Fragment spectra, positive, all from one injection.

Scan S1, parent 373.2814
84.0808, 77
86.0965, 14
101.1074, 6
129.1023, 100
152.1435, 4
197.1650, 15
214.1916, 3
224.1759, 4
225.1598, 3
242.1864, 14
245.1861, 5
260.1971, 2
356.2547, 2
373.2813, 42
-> Fragment formulas: 242.1864 C12H24N3O2+, 197.1650 C11H21N2O+, 129.1023 C6H13N2O+, 101.1074 C5H13N2+, 86.0965 C5H12N+, 84.0808 C5H10N+. Tentatively Leu-Lys-Leu, CC(C)CC(N)C(=O)NC(CCCCN)C(=O)NC(CC(C)C)C(=O)O or a related isomer (C18H36N4O4, [M+H]+). Retention 305 s.

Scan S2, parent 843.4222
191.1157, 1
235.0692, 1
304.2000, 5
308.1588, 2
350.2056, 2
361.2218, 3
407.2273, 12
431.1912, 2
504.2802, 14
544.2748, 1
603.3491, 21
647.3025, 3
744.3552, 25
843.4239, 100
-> Main product ions: 304.2000 C15H27N3NaO2+, 191.1157 C9H16N2NaO+. Best ion formula, uncertain: C38H60N8NaO12+. Retention 306 s.
Chance of each structure for C38H60N8O12 [M+Na]+: 10% CC(C)CC(NC(=O)C(NC(=O)C1CCCN1C(=O)C(CCC(=O)O)NC(=O)C1CCC(=O)N1)C(C)C)C(=O)NCC(=O)N1CCCC1C(=O)NC(C(=O)O)C(C)C (in silico); 90% something else

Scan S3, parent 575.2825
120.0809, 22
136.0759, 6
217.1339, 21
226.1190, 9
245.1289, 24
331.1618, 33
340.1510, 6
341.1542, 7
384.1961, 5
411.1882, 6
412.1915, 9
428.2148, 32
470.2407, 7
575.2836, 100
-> Fragment formulas: 331.1618 C13H23N4O6+, 245.1289 C14H17N2O2+, 217.1339 C13H17N2O+, 120.0809 C8H10N+. Likely NC(=O)CCC(NC(=O)C1CCCN1C(=O)C1CCCN1C(=O)C(N)Cc1ccccc1)C(=O)NC(CO)C(=O)O or a close isomer (C27H38N6O8, [M+H]+). Retention 285 s.
Chance of each structure for C27H38N6O8 [M+H]+: 76% NC(=O)CCC(NC(=O)C1CCCN1C(=O)C1CCCN1C(=O)C(N)Cc1ccccc1)C(=O)NC(CO)C(=O)O; 24% something else

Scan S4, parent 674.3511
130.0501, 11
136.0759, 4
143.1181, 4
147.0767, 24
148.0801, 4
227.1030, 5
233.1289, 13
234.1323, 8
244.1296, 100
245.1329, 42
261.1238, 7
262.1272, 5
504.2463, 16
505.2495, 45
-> Assigned ions: 233.1289 C13H17N2O2+, 147.0767 C5H11N2O3+, 130.0501 C5H8NO3+. Tentatively CC(N)C(=O)NC(C(=O)N1CCCC1C(=O)NC(Cc1ccc(O)cc1)C(=O)N1CCCC1C(=O)NC(CCC(N)=O)C(=O)O)C(C)C or a related isomer (C32H47N7O9, [M+H]+). Retention 290 s.
Chance of each structure for C32H47N7O9 [M+H]+: 35% CC(N)C(=O)NC(C(=O)N1CCCC1C(=O)NC(Cc1ccc(O)cc1)C(=O)N1CCCC1C(=O)NC(CCC(N)=O)C(=O)O)C(C)C; 65% something else

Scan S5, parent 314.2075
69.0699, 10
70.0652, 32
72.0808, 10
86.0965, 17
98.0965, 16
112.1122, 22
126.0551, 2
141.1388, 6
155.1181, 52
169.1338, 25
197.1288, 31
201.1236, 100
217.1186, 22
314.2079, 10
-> Likely formula C15H27N3O4 ([M+H]+, ion C15H28N3O4+). Likely class: Carboxylic acids and derivatives. Retention 297 s.

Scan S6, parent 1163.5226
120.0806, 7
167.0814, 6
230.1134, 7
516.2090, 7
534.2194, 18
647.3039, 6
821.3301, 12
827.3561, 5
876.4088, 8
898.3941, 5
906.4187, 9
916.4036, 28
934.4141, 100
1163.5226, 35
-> By mass alone: 167.0814 C8H11N2O2+, 120.0806 C8H10N+. No formula scored well. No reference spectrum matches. Retention 302 s.

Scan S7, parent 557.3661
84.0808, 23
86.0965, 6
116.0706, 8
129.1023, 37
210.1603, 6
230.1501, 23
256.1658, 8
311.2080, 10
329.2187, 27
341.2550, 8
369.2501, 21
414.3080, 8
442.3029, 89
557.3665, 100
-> Fragment formulas: 442.3029 C21H40N5O5+, 329.2187 C15H29N4O4+, 230.1501 C10H20N3O3+, 129.1023 C6H13N2O+. Tentatively CCC(C)C(NC(=O)C(NC(=O)C(CCCCN)NC(=O)C(N)C(C)O)C(C)C)C(=O)N1CCCC1C(=O)O or a related isomer (C26H48N6O7, [M+H]+). Retention 295 s.
Chance of each structure for C26H48N6O7 [M+H]+: 14% CCC(C)C(NC(=O)C(NC(=O)C(CCCCN)NC(=O)C(N)C(C)O)C(C)C)C(=O)N1CCCC1C(=O)O; 86% something else

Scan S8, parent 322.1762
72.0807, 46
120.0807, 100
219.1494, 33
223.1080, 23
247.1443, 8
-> Peaks explained: 219.1494 C13H19N2O+, 120.0807 C8H10N+, 72.0807 C4H10N+. Likely Val-Phe-Gly, CC(C)C(N)C(=O)NC(Cc1ccccc1)C(=O)NCC(=O)O or a close isomer (C16H23N3O4, [M+H]+). Likely class: Polypeptides. Retention 298 s.
Chance of each structure for C16H23N3O4 [M+H]+: 73% Val-Phe-Gly, CC(C)C(N)C(=O)NC(Cc1ccccc1)C(=O)NCC(=O)O; 27% something else

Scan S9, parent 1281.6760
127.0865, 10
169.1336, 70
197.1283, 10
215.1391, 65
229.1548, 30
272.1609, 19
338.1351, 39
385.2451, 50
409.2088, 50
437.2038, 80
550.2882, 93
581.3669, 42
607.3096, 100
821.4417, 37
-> By mass alone: 169.1336 C9H17N2O+, 127.0865 C6H11N2O+. No formula scored well. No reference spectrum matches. Retention 306 s.

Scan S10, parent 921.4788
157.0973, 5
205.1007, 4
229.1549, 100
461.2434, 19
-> Likely formula C20H36N4O6S ([2M+H]+, ion C40H73N8O12S2+). Another ion of the same compound would help confirm this. Retention 305 s.

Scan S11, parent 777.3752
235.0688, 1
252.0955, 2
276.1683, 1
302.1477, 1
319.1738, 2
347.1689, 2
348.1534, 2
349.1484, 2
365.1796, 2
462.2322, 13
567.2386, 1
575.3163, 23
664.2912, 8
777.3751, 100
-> Fragments: 664.2912 C27H43N7NaO11+, 319.1738 C14H24N4NaO3+, 252.0955 C9H15N3NaO4+. Likely formula C33H54N8O12 ([M+Na]+, ion C33H54N8NaO12+). Retention 302 s.

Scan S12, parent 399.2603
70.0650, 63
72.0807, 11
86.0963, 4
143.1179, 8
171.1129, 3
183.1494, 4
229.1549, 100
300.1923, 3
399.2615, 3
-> Fragments: 229.1549 C11H21N2O3+, 72.0807 C4H10N+, 70.0650 C4H8N+. Tentatively CCC(C)C(NC(=O)C1CCCN1C(=O)C(NC(=O)C(C)N)C(C)C)C(=O)O or a related isomer (C19H34N4O5, [M+H]+). Retention 283 s.
Chance of each structure for C19H34N4O5 [M+H]+: 36% CCC(C)C(NC(=O)C1CCCN1C(=O)C(NC(=O)C(C)N)C(C)C)C(=O)O; 3% CC(C)CC(NC(=O)C1CCCN1C(=O)C(NC(=O)C(C)N)C(C)C)C(=O)O (in silico); 61% something else

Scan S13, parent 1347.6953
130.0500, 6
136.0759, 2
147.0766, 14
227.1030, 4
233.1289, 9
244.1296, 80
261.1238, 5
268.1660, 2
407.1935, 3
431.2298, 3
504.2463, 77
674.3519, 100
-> Main product ions: 261.1238 C14H17N2O3+, 233.1289 C13H17N2O2+, 147.0766 C5H11N2O3+, 130.0500 C5H8NO3+. Best ion formula, uncertain: C64H95N14O18+. Retention 291 s.

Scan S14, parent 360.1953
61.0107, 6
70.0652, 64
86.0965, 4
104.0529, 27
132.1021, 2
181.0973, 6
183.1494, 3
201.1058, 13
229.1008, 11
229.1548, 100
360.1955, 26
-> Fragments: 229.1548 C11H21N2O3+, 201.1058 C9H17N2OS+, 104.0529 C4H10NS+, 70.0652 C4H8N+. Likely formula C16H29N3O4S ([M+H]+, ion C16H30N3O4S+). Retention 297 s.
Chance of each structure for C16H29N3O4S [M+H]+: 20% Met-Pro-Leu, CSCCC(N)C(=O)N1CCCC1C(=O)NC(CC(C)C)C(=O)O; 17% Met-Pro-Ile, CCC(C)C(NC(=O)C1CCCN1C(=O)C(N)CCSC)C(=O)O; 63% something else

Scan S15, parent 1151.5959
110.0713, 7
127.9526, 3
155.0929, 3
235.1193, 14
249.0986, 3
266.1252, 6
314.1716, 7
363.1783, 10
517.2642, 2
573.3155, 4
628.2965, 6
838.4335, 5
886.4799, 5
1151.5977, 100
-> By mass alone: 155.0929 C6H11N4O+, 110.0713 C5H8N3+. No formula scored well. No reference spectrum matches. Retention 300 s.

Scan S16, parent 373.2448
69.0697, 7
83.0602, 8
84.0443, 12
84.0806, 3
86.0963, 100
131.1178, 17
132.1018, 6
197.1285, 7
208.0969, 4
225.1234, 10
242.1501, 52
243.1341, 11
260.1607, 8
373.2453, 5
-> Fragments: 243.1341 C11H19N2O4+, 242.1501 C11H20N3O3+, 225.1234 C11H17N2O3+, 131.1178 C6H15N2O+, 86.0963 C5H12N+, 84.0443 C4H6NO+. Tentatively Gln-Leu-Ile, CCC(C)C(NC(=O)C(CC(C)C)NC(=O)C(N)CCC(N)=O)C(=O)O or a related isomer (C17H32N4O5, [M+H]+). Retention 282 s.

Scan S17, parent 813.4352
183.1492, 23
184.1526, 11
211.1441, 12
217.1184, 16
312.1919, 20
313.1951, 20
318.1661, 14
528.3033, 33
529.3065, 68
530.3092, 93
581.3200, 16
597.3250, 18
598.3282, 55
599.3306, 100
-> Likely formula C36H60N8O13 ([M+H]+, ion C36H61N8O13+). This scan alone may not settle the call. Retention 304 s.

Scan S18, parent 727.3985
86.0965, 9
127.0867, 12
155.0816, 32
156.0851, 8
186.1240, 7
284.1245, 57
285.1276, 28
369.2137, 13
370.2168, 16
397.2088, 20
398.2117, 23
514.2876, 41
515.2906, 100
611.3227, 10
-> Likely formula C32H54N8O11 ([M+H]+, ion C32H55N8O11+). Likely class: Carboxylic acids and derivatives. This scan alone may not settle the call. Retention 282 s.

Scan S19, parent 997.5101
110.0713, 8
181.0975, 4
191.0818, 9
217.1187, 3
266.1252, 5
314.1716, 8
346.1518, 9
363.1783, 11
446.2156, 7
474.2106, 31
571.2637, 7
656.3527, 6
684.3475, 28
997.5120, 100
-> Peaks explained: 346.1518 C17H16N9+, 266.1252 C11H16N5O3+, 191.0818 C10H11N2O2+, 181.0975 C9H13N2O2+, 110.0713 C5H8N3+. Likely formula C46H68N12O13 ([M+H]+, ion C46H69N12O13+). Retention 301 s.
Chance of each structure for C46H68N12O13 [M+H]+: 8% CC(C)CC(NC(=O)C1CCCN1C(=O)C(CCC(N)=O)NC(=O)C(Cc1cnc[nH]1)NC(=O)C1CCCN1C(=O)C1CCC(=O)N1)C(=O)N1CCCC1C(=O)N1CCCC1C(=O)NC(C(=O)O)C(C)O (in silico); 3% CCC(C)C(NC(=O)C1CCCN1C(=O)C(CCC(N)=O)NC(=O)C(Cc1cnc[nH]1)NC(=O)C1CCCN1C(=O)C1CCC(=O)N1)C(=O)N1CCCC1C(=O)N1CCCC1C(=O)NC(C(=O)O)C(C)O (in silico); 89% something else

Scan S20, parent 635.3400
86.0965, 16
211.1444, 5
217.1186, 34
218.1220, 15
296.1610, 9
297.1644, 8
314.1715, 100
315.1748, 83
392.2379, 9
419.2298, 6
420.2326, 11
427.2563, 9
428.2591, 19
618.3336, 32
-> Likely formula C30H46N6O9 ([M+H]+, ion C30H47N6O9+). This scan alone may not settle the call. Retention 299 s.
Chance of each structure for C30H46N6O9 [M+H]+: 11% CC(C)CC(NC(=O)C1CCCN1C(=O)C1CCC(=O)N1)C(=O)N1CCCC1C(=O)N1CCCC1C(=O)NC(C(=O)O)C(C)O (in silico); 89% something else

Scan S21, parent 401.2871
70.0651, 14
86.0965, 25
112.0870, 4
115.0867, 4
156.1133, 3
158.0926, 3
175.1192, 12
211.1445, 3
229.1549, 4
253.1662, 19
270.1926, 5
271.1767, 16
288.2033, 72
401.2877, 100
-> Peaks explained: 288.2033 C12H26N5O3+, 271.1767 C12H23N4O3+, 253.1662 C12H21N4O2+, 175.1192 C6H15N4O2+, 86.0965 C5H12N+, 70.0651 C4H8N+. Tentatively Ile-Arg-Leu, CCC(C)C(N)C(=O)NC(CCCN=C(N)N)C(=O)NC(CC(C)C)C(=O)O or a related isomer (C18H36N6O4, [M+H]+). Retention 308 s.

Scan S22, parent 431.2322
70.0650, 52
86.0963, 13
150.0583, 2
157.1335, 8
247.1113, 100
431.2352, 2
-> Assigned ions: 247.1113 C10H19N2O3S+, 86.0963 C5H12N+, 70.0650 C4H8N+. Tentatively CSCCC(NC(=O)C1CCCN1C(=O)C(CC(C)C)NC(=O)C(C)N)C(=O)O or a related isomer (C19H34N4O5S, [M+H]+). Likely class: Polypeptides. Retention 308 s.
Chance of each structure for C19H34N4O5S [M+H]+: 26% CCC(C)C(NC(=O)C(C)N)C(=O)N1CCCC1C(=O)NC(CCSC)C(=O)O; 16% CSCCC(NC(=O)C1CCCN1C(=O)C(CC(C)C)NC(=O)C(C)N)C(=O)O; 58% something else

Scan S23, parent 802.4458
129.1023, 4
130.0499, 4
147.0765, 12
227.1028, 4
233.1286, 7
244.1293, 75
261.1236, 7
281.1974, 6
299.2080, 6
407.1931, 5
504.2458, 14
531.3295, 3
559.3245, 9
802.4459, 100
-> Fragments: 559.3245 C28H43N6O6+, 504.2458 C24H34N5O7+, 261.1236 C14H17N2O3+, 244.1293 C10H18N3O4+, 233.1286 C13H17N2O2+, 147.0765 C5H11N2O3+. Tentatively CC(NC(=O)C(N)CCCCN)C(=O)NC(C(=O)N1CCCC1C(=O)NC(Cc1ccc(O)cc1)C(=O)N1CCCC1C(=O)NC(CCC(N)=O)C(=O)O)C(C)C or a related isomer (C38H59N9O10, [M+H]+). Retention 291 s.
Chance of each structure for C38H59N9O10 [M+H]+: 55% CC(NC(=O)C(N)CCCCN)C(=O)NC(C(=O)N1CCCC1C(=O)NC(Cc1ccc(O)cc1)C(=O)N1CCCC1C(=O)NC(CCC(N)=O)C(=O)O)C(C)C; 45% something else

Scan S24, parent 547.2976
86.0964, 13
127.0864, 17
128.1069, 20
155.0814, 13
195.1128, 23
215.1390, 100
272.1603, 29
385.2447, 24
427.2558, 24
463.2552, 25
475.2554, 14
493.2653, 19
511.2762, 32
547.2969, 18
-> Neutral losses: 2 H2O to 511.2762, 3 H2O to 493.2653, C6H10O5 to 385.2447. Assigned ions: 511.2762 C24H39N4O8+, 463.2552 C23H35N4O6+, 272.1603 C12H22N3O4+, 215.1390 C10H19N2O3+. Likely formula C24H42N4O10 ([M+H]+, ion C24H43N4O10+). Retention 298 s.

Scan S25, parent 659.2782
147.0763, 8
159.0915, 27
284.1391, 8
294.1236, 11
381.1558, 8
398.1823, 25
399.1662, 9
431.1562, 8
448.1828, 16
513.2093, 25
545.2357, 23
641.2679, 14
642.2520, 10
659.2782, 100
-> Neutral losses: NH3 to 642.2520, H2O to 641.2679. Fragment formulas: 641.2679 C29H37N8O9+, 545.2357 C25H33N6O8+, 513.2093 C24H29N6O7+, 448.1828 C20H26N5O7+, 398.1823 C20H24N5O4+, 159.0915 C10H11N2+. Likely NC(=O)CCC(NC(=O)C(CC(=O)O)NC(=O)C(Cc1c[nH]c2ccccc12)NC(=O)C1CCCN1C(=O)C(N)CC(N)=O)C(=O)O or a close isomer (C29H38N8O10, [M+H]+). Likely class: Polypeptides. Retention 284 s.
Chance of each structure for C29H38N8O10 [M+H]+: 72% NC(=O)CCC(NC(=O)C(CC(=O)O)NC(=O)C(Cc1c[nH]c2ccccc12)NC(=O)C1CCCN1C(=O)C(N)CC(N)=O)C(=O)O; 28% something else

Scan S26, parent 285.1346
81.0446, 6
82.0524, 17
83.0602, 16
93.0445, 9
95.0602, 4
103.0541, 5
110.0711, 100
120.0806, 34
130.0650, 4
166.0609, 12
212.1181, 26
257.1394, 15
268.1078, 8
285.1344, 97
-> Neutral losses: CO to 257.1394. Main product ions: 120.0806 C8H10N+, 110.0711 C5H8N3+. Likely CYCLO(-HIS-PHE), O=C1NC(Cc2cnc[nH]2)C(=O)NC1Cc1ccccc1 or a close isomer (C15H16N4O2, [M+H]+). Retention 291 s.
Chance of each structure: 71% CYCLO(-HIS-PHE), O=C1NC(Cc2cnc[nH]2)C(=O)NC1Cc1ccccc1 as [M+H]+; 9% Phe-his, NC(Cc1ccccc1)C(=O)NC(Cc1cnc[nH]1)C(=O)O as [M+H-H2O]+; 20% something else

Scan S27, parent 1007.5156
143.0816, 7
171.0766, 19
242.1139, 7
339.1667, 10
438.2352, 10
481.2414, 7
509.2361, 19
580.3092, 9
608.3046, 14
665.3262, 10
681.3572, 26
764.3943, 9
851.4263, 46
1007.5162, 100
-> By mass alone: 171.0766 C7H11N2O3+, 143.0816 C6H11N2O2+. No formula scored well. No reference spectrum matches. Retention 283 s.

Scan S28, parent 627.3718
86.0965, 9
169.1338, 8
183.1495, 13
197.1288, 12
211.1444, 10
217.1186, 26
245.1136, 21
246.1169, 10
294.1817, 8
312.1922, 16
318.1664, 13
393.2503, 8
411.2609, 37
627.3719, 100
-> Peaks explained: 318.1664 C13H24N3O6+, 312.1922 C15H26N3O4+, 211.1444 C11H19N2O2+, 197.1288 C10H17N2O2+, 183.1495 C10H19N2O+, 86.0965 C5H12N+. Tentatively CCC(C)C(NC(=O)C1CCCN1C(=O)C(N)C(C)C)C(=O)NC(C(=O)N1CCCC1C(=O)NC(C(=O)O)C(C)O)C(C)O or a related isomer (C29H50N6O9, [M+H]+). Retention 303 s.
Chance of each structure for C29H50N6O9 [M+H]+: 26% CCC(C)C(NC(=O)C1CCCN1C(=O)C(N)C(C)C)C(=O)NC(C(=O)N1CCCC1C(=O)NC(C(=O)O)C(C)O)C(C)O; 6% CC(C)CC(NC(=O)C1CCCN1C(=O)C(N)C(C)C)C(=O)NC(C(=O)N1CCCC1C(=O)NC(C(=O)O)C(C)O)C(C)O (in silico); 68% something else

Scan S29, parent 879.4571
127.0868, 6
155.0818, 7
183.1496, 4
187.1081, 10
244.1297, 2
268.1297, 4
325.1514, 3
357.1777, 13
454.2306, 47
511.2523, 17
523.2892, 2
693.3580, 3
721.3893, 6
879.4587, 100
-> By mass alone: 155.0818 C7H11N2O2+, 127.0868 C6H11N2O+. No formula scored well. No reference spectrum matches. Retention 294 s.

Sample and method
Acquired on: Orbitrap Fusion Lumos
Preparation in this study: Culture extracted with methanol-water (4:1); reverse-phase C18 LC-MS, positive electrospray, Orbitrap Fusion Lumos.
Run details: method: C18 reverse phase, positive ESI, Orbitrap Fusion Lumos; run type: pooled QC
Data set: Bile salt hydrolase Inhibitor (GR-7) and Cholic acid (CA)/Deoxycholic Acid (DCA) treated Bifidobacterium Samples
Keywords: Bifidobacterium, Bile Acids, GR-7
